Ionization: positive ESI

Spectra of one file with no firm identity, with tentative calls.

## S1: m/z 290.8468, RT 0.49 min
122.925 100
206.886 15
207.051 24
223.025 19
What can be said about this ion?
Likely inorganic or metal-containing ion. (p = 0.80)

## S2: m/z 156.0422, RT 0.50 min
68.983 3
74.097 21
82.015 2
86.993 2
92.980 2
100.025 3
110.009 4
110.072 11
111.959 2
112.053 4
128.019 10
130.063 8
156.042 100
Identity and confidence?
Mass differences fit CO2 to 112.053.

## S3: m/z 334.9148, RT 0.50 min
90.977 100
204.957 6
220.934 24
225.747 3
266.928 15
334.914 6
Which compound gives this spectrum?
Likely inorganic or metal-containing ion. (p = 0.80)

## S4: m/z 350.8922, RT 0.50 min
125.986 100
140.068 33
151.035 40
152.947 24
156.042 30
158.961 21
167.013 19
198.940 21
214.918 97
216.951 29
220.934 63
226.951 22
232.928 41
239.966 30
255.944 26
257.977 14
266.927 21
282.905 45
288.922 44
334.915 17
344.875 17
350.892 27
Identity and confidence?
Likely inorganic or metal-containing ion. (p = 0.65)

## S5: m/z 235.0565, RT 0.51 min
84.082 1 C5H10N+
123.079 1
175.024 9 C5H9KN2NaO+
193.035 2 C5H11KN2NaO2+
235.057 100 C6H13KN4NaO2+ (precursor)
Annotation?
Best ion formula, uncertain: C6H13KN4NaO2+. This ion alone may not settle the call. (p = 0.80)

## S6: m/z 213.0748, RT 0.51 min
110.072 3
195.065 12 C6H12KN4O+
196.049 100 C6H11KN3O2+
213.075 49 C6H14KN4O2+ (precursor)
What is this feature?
Tentatively Arginine, NC(N)=NCCCC(N)C(=O)O (C6H14N4O2, [M+K]+). Likely class: Carboxylic acids and derivatives. This ion alone may not settle the call. (p = 0.65)

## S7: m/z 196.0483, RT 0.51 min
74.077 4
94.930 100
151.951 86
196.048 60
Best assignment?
Composition C6H11KN3O2+; not identified further. This ion alone may not settle the call. Some main peaks are unassigned, so the spectrum may be mixed.

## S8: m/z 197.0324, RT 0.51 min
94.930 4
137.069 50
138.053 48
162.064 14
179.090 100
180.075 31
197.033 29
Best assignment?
Composition C6H10KN2O3+; not identified further. This ion alone may not settle the call. Some main peaks are unassigned, so the spectrum may be mixed.

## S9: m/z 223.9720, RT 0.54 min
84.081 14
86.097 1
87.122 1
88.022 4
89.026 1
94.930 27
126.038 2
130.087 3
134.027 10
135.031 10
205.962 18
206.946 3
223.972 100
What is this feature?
Mass differences fit NH3 to 206.946, H2O to 205.962, C5H7NO3 to 94.930.

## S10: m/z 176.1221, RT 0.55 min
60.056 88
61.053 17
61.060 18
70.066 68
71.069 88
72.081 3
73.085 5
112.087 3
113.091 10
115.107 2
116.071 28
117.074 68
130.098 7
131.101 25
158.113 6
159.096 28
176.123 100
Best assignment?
Composition C6H15N4O2+; not identified further. What was isolated is the M+1 isotope of that ion.

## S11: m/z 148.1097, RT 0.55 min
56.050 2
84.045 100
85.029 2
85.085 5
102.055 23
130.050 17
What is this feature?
By mass alone: 102.055 C4H8NO2+.

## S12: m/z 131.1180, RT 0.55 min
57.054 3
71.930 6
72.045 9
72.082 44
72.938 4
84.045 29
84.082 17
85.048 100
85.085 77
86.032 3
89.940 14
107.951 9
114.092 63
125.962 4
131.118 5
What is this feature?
Tentatively N-acetylputrescine, CC(=O)NCCCCN (C6H14N2O, [M+H]+). Some main peaks are unassigned, so the spectrum may be mixed.

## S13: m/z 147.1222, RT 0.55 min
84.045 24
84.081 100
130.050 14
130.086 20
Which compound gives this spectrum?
Not annotated.

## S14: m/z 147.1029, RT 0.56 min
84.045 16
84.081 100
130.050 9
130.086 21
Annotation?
By mass alone: 84.081 C5H10N+.

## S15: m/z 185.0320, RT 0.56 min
70.066 100 C4H8N+
86.113 25
112.088 27
167.022 100 C5H8KN2O2+
185.033 43 C5H10KN2O3+ (precursor)
What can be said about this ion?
Tentatively Glutamine, NC(=O)CCC(N)C(=O)O (C5H10N2O3, [M+K]+). This ion alone may not settle the call. (p = 0.51)

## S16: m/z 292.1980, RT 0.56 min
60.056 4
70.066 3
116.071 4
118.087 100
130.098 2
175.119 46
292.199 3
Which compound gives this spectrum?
By mass alone: 118.087 C5H12NO2+.

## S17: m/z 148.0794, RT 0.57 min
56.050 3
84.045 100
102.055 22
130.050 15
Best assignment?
Formula candidates: C6H14NOS+ 0.18.

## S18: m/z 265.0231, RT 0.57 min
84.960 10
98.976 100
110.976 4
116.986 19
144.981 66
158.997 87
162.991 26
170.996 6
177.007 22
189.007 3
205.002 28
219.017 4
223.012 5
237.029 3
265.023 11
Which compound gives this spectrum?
Probably not a sample metabolite as such: calcium adduct ion, CaC7H13O8+. (p = 0.92)

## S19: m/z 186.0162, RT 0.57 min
60.942 6
70.066 100
71.920 6
72.081 20
74.078 6
84.045 7 C4H6NO+
84.081 27
86.097 19
87.122 7
95.937 6
127.004 8
128.042 6
129.102 8
138.055 10
144.048 8
158.013 7
168.025 7
175.119 14
180.113 6
181.013 6
Which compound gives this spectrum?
Likely glutamic acid, NC(CCC(=O)O)C(=O)O (C5H9NO4, [M+K]+). This ion alone may not settle the call. (p = 0.87)

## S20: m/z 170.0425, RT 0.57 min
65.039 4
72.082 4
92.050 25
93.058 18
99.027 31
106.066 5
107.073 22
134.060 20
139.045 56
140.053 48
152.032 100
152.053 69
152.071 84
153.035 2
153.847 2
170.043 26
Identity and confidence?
Composition C5H9NNaO4+; not identified further. This ion alone may not settle the call.

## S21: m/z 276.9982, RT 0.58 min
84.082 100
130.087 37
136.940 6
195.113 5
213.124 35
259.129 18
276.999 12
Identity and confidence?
Not annotated.

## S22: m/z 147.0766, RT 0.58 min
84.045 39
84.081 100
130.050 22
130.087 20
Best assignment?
Composition C5H11N2O3+; not identified further.
